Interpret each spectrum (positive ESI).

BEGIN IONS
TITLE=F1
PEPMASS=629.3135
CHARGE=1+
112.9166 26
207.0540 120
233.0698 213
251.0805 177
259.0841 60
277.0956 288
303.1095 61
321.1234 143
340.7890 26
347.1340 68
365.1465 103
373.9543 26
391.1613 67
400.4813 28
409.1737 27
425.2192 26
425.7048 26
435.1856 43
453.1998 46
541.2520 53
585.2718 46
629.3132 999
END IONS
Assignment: No confident match or formula. Retention 7.2 min.

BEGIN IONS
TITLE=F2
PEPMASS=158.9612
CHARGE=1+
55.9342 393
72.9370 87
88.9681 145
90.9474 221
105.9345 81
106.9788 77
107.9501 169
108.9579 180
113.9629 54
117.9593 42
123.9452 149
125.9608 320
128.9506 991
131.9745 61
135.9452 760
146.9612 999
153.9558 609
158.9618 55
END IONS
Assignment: Likely inorganic or metal-containing ion. Retention 7.3 min.

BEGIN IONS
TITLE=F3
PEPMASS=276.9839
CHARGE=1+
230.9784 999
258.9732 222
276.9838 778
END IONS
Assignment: Likely inorganic or metal-containing ion. Retention 7.3 min.

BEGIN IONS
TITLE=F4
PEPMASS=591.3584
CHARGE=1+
61.0799 51
79.0926 73
87.0436 230 C4H7O2+
89.0594 999 C4H9O2+
133.0860 497 C6H13O3+
144.0001 56
200.8111 54
280.0911 62
331.2795 57
363.1666 57
387.8418 63
458.5279 92
575.1281 61
END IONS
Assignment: [M+H]+ of C26H54O14; a weak lead is HO-PEG13-OH, OCCOCCOCCOCCOCCOCCOCCOCCOCCOCCOCCOCCOCCO or something close to it. This ion alone may not settle the call. Retention 7.3 min.

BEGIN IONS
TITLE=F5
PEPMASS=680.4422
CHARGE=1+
87.0437 146 C4H7O2+
89.0593 999 C4H9O2+
90.0626 45
107.0699 77 C4H11O3+
131.0698 40 C6H11O3+
133.0856 523 C6H13O3+
177.1119 49 C8H17O4+
END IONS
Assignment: C30H66NO15+; most likely C30H62O15 as [M+NH4]+. No structure assigned. Retention 7.4 min.
Ranked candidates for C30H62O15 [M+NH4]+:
- CCOCCOCCOCCOCCOCCOCCOCCOCCOCCOCCOCCOCCOCCOCCO (0.43)
- OCCOCCOCCOCCOCCOCCOCCCCOCCOCCOCCOCCOCCOCCOCCO (0.17)
- not listed (0.40)

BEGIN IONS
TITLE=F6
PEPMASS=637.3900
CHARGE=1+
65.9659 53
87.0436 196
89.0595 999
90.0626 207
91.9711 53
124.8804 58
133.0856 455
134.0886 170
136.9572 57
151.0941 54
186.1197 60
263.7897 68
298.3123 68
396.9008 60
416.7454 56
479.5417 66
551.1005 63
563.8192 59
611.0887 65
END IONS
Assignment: Best ion formula, uncertain: C28H59O15+. What was isolated is the M+2 isotope of that ion. Retention 7.5 min.

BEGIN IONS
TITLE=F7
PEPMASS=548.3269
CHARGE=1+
73.0281 999 C3H5O2+
87.0439 83 C4H7O2+
89.0593 815 C4H9O2+
107.0699 40 C4H11O3+
133.0856 464 C6H13O3+
177.1118 52 C8H17O4+
END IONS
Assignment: C23H50NO13+; most likely C23H46O13 as [M+NH4]+. No structure assigned. Retention 7.6 min.
Ranked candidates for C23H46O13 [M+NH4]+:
- O=COCCOCCOCCOCCOCCOCCOCCOCCOCCOCCOCCO (in silico) (0.20)
- not listed (0.80)

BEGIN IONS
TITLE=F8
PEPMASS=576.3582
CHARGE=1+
54.9166 58
72.0589 57
73.0280 999 C3H5O2+
79.8809 64
87.0437 213 C4H7O2+
89.0594 869 C4H9O2+
133.0853 558 C6H13O3+
182.9213 83
349.6693 57
411.4370 91
503.0858 68
509.2028 62
END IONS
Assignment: Best ion formula, uncertain: C25H54NO13+. Retention 7.6 min.
Ranked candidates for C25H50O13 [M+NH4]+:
- CCOC(=O)CCOCCOCCOCCOCCOCCOCCOCCOCCOCCOCCO (0.23)
- OCCOCCOCCOCCOCCOCCOCCOCCOCCOCCOCCOCC1CO1 (0.17)
- not listed (0.60)

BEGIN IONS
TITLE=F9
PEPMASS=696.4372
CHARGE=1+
87.0438 188 C4H7O2+
89.0594 999 C4H9O2+
90.0627 45
107.0701 81 C4H11O3+
133.0858 536 C6H13O3+
177.1121 51 C8H17O4+
END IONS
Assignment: [M+NH4]+ of C30H62O16, probably HO-PEG15-OH, OCCOCCOCCOCCOCCOCCOCCOCCOCCOCCOCCOCCOCCOCCOCCO. Retention 7.7 min.
Ranked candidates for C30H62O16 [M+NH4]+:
- HO-PEG15-OH, OCCOCCOCCOCCOCCOCCOCCOCCOCCOCCOCCOCCOCCOCCOCCO (0.89)
- not listed (0.11)

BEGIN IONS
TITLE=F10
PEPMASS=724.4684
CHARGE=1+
87.0437 170 C4H7O2+
89.0594 999 C4H9O2+
107.0699 79 C4H11O3+
133.0856 529 C6H13O3+
177.1115 44 C8H17O4+
END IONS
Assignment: Best ion formula, uncertain: C32H70NO16+. Retention 7.7 min.
Ranked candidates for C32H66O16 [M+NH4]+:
- OCCOCCOCCOCCOCCOCCOCCOCCCCOCCOCCOCCOCCOCCOCCOCCO (in silico) (0.11)
- CCOCCOCCOCCOCCOCCOCCOCCOCCOCCOCCOCCOCCOCCOCCOCCO (0.04)
- not listed (0.85)

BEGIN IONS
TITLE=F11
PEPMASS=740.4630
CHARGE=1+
87.0438 206 C4H7O2+
89.0594 999 C4H9O2+
107.0699 51 C4H11O3+
133.0857 494 C6H13O3+
177.1117 61 C8H17O4+
END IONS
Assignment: [M+NH4]+ of C32H66O17, probably HO-PEG16-OH, OCCOCCOCCOCCOCCOCCOCCOCCOCCOCCOCCOCCOCCOCCOCCOCCO. Retention 8.0 min.
Ranked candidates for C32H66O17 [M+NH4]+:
- HO-PEG16-OH, OCCOCCOCCOCCOCCOCCOCCOCCOCCOCCOCCOCCOCCOCCOCCOCCO (0.83)
- not listed (0.17)

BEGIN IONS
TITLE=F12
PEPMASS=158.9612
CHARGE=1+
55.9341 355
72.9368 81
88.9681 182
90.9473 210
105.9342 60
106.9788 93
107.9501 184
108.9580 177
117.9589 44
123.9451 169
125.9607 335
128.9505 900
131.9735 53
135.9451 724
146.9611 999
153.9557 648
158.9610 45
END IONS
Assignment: Likely inorganic or metal-containing ion. Retention 8.1 min.

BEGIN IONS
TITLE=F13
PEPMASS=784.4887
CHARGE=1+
87.0436 228 C4H7O2+
89.0593 999 C4H9O2+
107.0698 66 C4H11O3+
133.0856 460 C6H13O3+
177.1114 56 C8H17O4+
END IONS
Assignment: [M+NH4]+ of C34H70O18, probably HO-PEG17-OH, OCCOCCOCCOCCOCCOCCOCCOCCOCCOCCOCCOCCOCCOCCOCCOCCOCCO. Retention 8.2 min.
Ranked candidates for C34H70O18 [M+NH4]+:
- HO-PEG17-OH, OCCOCCOCCOCCOCCOCCOCCOCCOCCOCCOCCOCCOCCOCCOCCOCCOCCO (0.87)
- not listed (0.13)

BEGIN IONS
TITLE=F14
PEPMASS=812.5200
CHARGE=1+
87.0436 228 C4H7O2+
89.0593 999 C4H9O2+
107.0698 42 C4H11O3+
133.0857 542 C6H13O3+
177.1121 42 C8H17O4+
END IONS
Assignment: C36H78NO18+; most likely C36H74O18 as [M+NH4]+. No structure assigned. Retention 8.2 min.
Ranked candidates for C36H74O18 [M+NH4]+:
- CCC(COCCOCCOCCOCCOCCO)(COCCOCCOCCOCCOCCO)COCCOCCOCCOCCOCCO (0.30)
- CCC(COCCOCCOCCOCCO)(COCCOCCOCCOCCO)COCCOCCOCCOCCOCCOCCOCCO (in silico) (0.05)
- CCC(CO)(COCCOCCOCCOCCOCCOCCOCCO)COCCOCCOCCOCCOCCOCCOCCOCCO (in silico) (0.04)
- not listed (0.61)

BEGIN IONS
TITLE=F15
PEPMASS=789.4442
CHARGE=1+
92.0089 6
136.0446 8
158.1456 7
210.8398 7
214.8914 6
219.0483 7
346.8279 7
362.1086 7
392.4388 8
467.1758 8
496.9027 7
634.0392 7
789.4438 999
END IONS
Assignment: Best ion formula, uncertain: C34H70NaO18+. This ion alone may not settle the call. Retention 8.3 min.

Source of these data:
Instrument: Q Exactive
Sample: run type: blank
Study: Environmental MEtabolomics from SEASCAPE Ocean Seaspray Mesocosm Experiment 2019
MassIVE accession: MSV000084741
